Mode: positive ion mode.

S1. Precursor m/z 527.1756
85.032:2 86.097:3 109.027:3 123.039:2 153.049:2 155.070:6[C8H11O3+] 180.998:9[C4H5O8+] 181.050:100[C9H9O4+] 182.051:8 183.051:3 185.077:17 186.086:3 199.056:13 209.084:2 211.091:2 234.174:2 241.068:2 251.096:3 251.150:3 267.107:2 284.060:2 293.070:2 297.143:3 302.057:3 325.015:2 325.088:8 331.166:2 343.048:2 343.100:14[C15H19O9+] 344.102:3 345.061:3 389.085:2
ID: [M+H]+ of C24H30O13; a weak lead is COc1cc(C(=O)OCC2OC(Oc3cc(OC)c(OC)c(OC)c3)C(O)C(O)C2O)cc(OC)c1O or something close to it. Class: Tannins. (p = 0.52). Retention time: 3.3 min.
Candidates for C24H30O13 [M+H]+, with the chance of each: COc1cc(C(=O)OCC2OC(Oc3cc(OC)c(OC)c(OC)c3)C(O)C(O)C2O)cc(OC)c1O: 0.12 | COc1cc(OC)c(OC2OC(COC(=O)c3cc(OC)c(O)c(OC)c3)C(O)C(O)C2O)c(OC)c1 (in silico): 0.04 | other: 0.84

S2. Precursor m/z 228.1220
105.032:30[C7H5O+ benzoyl] 119.088:3 144.996:5 149.060:100[C9H9O2+ (piece *CCOC(=O)c1ccccc1)] 150.061:8 160.991:6 163.097:2 177.989:3 181.028:2 197.018:5 209.143:4 211.051:5 211.097:69[C11H15O4+ (NH3 lost)] 212.101:4 215.018:7
ID: [M+NH4]+ of C11H14O4, probably 2-(2-Hydroxyethoxy)ethyl benzoate, O=C(OCCOCCO)c1ccccc1. Class: Benzene and substituted derivatives. (p = 0.75). Retention time: 3.3 min.
Candidates for C11H14O4 [M+NH4]+, with the chance of each: 2-(2-Hydroxyethoxy)ethyl benzoate, O=C(OCCOCCO)c1ccccc1: 0.75 | other: 0.25

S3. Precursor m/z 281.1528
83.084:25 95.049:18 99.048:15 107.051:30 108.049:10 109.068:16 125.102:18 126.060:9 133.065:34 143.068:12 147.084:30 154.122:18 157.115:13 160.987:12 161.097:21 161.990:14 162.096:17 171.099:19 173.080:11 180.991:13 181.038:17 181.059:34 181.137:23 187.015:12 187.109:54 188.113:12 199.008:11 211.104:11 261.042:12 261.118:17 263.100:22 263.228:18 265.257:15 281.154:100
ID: The ion is C19H21O2+. A better scan would help confirm this. Much of the strong signal is not assigned to this ion. Retention time: 3.5 min.

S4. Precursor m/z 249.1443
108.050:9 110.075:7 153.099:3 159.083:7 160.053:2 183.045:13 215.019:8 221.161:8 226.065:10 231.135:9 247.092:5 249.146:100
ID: Best ion formula, uncertain: C13H22NaO3+. Another ion of the same compound would help confirm this. Retention time: 3.5 min.

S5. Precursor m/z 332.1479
95.073:7 105.004:4 105.035:4 111.073:7 148.992:6 149.061:100[C9H9O2+] 150.062:13 155.114:7 173.124:12 173.977:5 189.018:4 202.996:4 213.055:8[C13H9O3+] 227.207:9 228.145:4 233.046:3 247.100:7 269.130:8 277.165:5 279.128:6 289.102:8 315.058:6 315.138:6 319.038:5
ID: C18H22NO5+; most likely C18H18O5 as [M+NH4]+. No structure assigned. A better scan would help confirm this. (p = 0.71). Retention time: 3.3 min.
Candidates for C18H18O5 [M+NH4]+, with the chance of each: Diethylene glycol dibenzoate, O=C(OCCOCCOC(=O)c1ccccc1)c1ccccc1: 0.32 | other: 0.68

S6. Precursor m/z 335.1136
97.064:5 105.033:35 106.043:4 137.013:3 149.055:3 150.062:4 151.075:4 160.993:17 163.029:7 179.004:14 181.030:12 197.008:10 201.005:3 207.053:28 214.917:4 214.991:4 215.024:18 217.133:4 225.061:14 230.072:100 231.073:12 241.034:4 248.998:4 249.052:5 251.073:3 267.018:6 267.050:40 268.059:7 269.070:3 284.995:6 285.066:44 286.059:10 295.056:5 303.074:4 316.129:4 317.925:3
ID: Likely metal adduct ion. (p = 0.66). Retention time: 3.3 min.

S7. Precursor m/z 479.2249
107.050:97[C7H7O+] 108.052:9 133.053:10 147.055:4 147.082:6 161.095:6[C11H13O+] 173.039:4 173.065:4 173.096:7[C12H13O+] 187.064:5 187.110:37[C13H15O+] 188.118:14 189.089:6[C12H13O2+] 205.133:5 233.086:3 270.092:7 281.065:4 281.098:5 281.153:100[C19H21O2+] 282.160:23 283.165:4 299.108:3 299.165:42[C19H23O3+] 300.156:9 305.124:5[C13H21O8+] 305.164:7 317.173:24[C19H25O4+] 318.152:4 318.183:6 323.158:8 347.157:6 365.161:5[C19H25O7+] 365.182:4[C16H29O9+] 366.170:4 407.179:4 444.209:4
ID: [M+H]+ of C25H34O9; a weak lead is OCC1OC(OC(CCc2ccc(O)cc2)CC(O)CCc2ccc(O)cc2)C(O)C(O)C1O or something close to it. (p = 0.51). Retention time: 3.1 min.
Candidates for C25H34O9 [M+H]+, with the chance of each: OCC1OC(OC(CCc2ccc(O)cc2)CC(O)CCc2ccc(O)cc2)C(O)C(O)C1O: 0.32 | OCC1OC(OC(CCc2ccc(O)cc2)C(O)CCCc2ccc(O)cc2)C(O)C(O)C1O: 0.04 | other: 0.64

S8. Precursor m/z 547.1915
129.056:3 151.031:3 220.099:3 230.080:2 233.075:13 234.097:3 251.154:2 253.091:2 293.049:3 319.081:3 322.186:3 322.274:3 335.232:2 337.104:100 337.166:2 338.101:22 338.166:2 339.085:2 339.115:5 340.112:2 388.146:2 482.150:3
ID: Candidate ion formulas, none certain: C26H31N2O11+ (score 0.14, explains 93%). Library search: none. Retention time: 3.3 min.

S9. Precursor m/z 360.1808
99.048:10 105.031:15 105.072:16[C8H9+] 149.064:12 155.087:8[C12H11+] 163.041:10[C9H7O3+] 163.074:100[C10H11O2+] 163.986:2 171.104:9 181.048:8[C9H9O4+] 199.069:9 203.128:6[C10H19O4+] 218.089:7 251.072:5 257.079:5[C15H13O4+] 277.094:7 295.078:4 302.139:8[C17H20NO4+ (C3H6O lost)] 321.206:10 331.119:8 333.244:7 337.119:6 343.092:5 343.119:8 344.124:7 345.237:6
ID: Best ion formula, uncertain: C20H26NO5+. A better scan would help confirm this. (p = 0.85). Retention time: 3.2 min.

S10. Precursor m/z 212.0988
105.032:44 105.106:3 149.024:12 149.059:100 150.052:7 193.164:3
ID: Tentatively 2-(2-Hydroxyethoxy)ethyl benzoate, O=C(OCCOCCO)c1ccccc1 (C11H14O4, [M+H]+). The selected precursor is its M+1 isotope peak. (p = 0.64). Retention time: 3.4 min.

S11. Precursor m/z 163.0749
105.032:22[C7H5O+ (C3H6O lost)] 107.050:6[C7H7O+ (C3H4O lost)] 140.044:2 163.077:100
ID: C10H11O2+; most likely C10H10O2 as [M+H]+. No structure assigned. (p = 0.85). Retention time: 3.4 min.
Candidates for C10H10O2 [M+H]+, with the chance of each: Allyl benzoate, C=CCOC(=O)c1ccccc1: 0.35 | Benzoylacetone, CC(=O)CC(=O)c1ccccc1: 0.10 | 1-(7-methoxycyclohepta-1,3,4,6-tetraen-1-yl)ethanone, COC1=CC=C=CC=C1C(C)=O: 0.10 | other: 0.45

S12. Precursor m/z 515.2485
105.073:4 127.043:5 133.073:4 133.100:11[C10H13+] 137.064:3 137.090:4 145.053:12 158.048:4 163.060:12[C6H11O5+] 163.140:4 173.119:4[C9H17O3+] 173.139:4 185.080:4 187.067:4 191.081:3 191.144:100[C13H19O+] 192.151:9 205.072:5[C8H13O6+] 209.153:33[C13H21O2+] 210.150:4 233.084:4 271.071:3 289.087:6 297.114:3 307.103:10[C12H19O9+] 308.109:4 329.055:3 335.204:7 353.182:3 445.138:3 461.199:3 461.233:4 462.222:5 479.238:10 497.235:10[C25H37O10+ (H2O lost)] 515.246:8[C25H39O11+ (precursor)]
ID: C25H39O11+; most likely C25H38O11 as [M+H]+. No structure assigned. (p = 0.81). Retention time: 3.3 min.

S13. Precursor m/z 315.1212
105.033:8[C7H5O+ benzoyl] 106.038:2 106.992:2 107.050:26[C7H7O+ (piece *C(=O)c1ccccc1)] 121.059:2 131.057:2 133.064:5[C9H9O+] 147.083:3 149.059:100[C9H9O2+ (piece *CCOC(=O)c1ccccc1)] 150.064:15 151.070:4 161.104:2 187.112:9[C13H15O+] 281.148:7 296.199:2 297.166:2 299.157:3
ID: [M+H]+ of C18H18O5, probably Diethylene glycol dibenzoate, O=C(OCCOCCOC(=O)c1ccccc1)c1ccccc1. A better scan would help confirm this. (p = 0.87). Retention time: 3.5 min.
Candidates for C18H18O5 [M+H]+, with the chance of each: Diethylene glycol dibenzoate, O=C(OCCOCCOC(=O)c1ccccc1)c1ccccc1: 0.87 | other: 0.13

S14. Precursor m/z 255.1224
105.027:8 117.087:3 125.097:12[C8H13O+] 133.106:8 149.060:100[C9H9O2+] 160.089:5 163.082:10 163.112:5[C11H15O+ (C2H4O4 lost)] 164.060:5 165.129:10[C11H17O+ (C2H2O4 lost)] 170.065:2 178.084:9 179.004:6 179.091:8[C7H15O5+ (C6H4 lost)] 180.152:5 191.004:5 215.042:8 233.037:12 236.171:10 237.142:4 238.208:9
ID: Best ion formula, uncertain: C13H19O5+. A better scan would help confirm this. (p = 0.80). Retention time: 3.4 min.

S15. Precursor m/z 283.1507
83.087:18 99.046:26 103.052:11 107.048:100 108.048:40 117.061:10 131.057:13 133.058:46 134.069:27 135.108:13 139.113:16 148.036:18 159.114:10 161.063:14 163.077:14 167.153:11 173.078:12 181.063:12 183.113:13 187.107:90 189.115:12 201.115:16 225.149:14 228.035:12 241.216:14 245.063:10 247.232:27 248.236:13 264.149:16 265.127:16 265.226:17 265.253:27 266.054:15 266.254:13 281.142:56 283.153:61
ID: Best ion formula, uncertain: C15H23O5+. A better scan would help confirm this. Much of the strong signal is not assigned to this ion. Retention time: 3.1 min.

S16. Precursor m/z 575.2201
164.085:6 182.127:7 189.157:5 211.038:5 225.142:6 233.075:4 241.155:6[C15H22NaO+] 246.126:6 257.145:6 261.025:5[C9H9O9+] 261.066:5 261.092:8 261.118:13 265.037:6[C12H9O7+] 265.164:7[C12H25O6+] 267.055:5 276.072:6 283.051:6 285.049:6 285.075:8 289.142:6 291.118:5 305.084:5 311.073:4 314.028:6 314.146:5 323.197:5[C20H28NaO2+] 326.043:5 336.062:7 337.106:28 338.105:9 365.136:100 366.143:29 367.137:9 371.041:5 558.256:4
ID: C31H36NaO9+; most likely C31H36O9 as [M+Na]+. No structure assigned. A better scan would help confirm this. (p = 0.70). Retention time: 3.4 min.

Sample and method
Sample origin: Homo sapiens
Mass spectrometer: maXis
Study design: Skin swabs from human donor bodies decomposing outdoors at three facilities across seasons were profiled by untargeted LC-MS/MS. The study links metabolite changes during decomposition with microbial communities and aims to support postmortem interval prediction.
Material: skin swab
Method: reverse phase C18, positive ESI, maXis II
Treatment: decomposition of donor body outdoors
Clinical group: deceased
Extract: 80% methanol
Data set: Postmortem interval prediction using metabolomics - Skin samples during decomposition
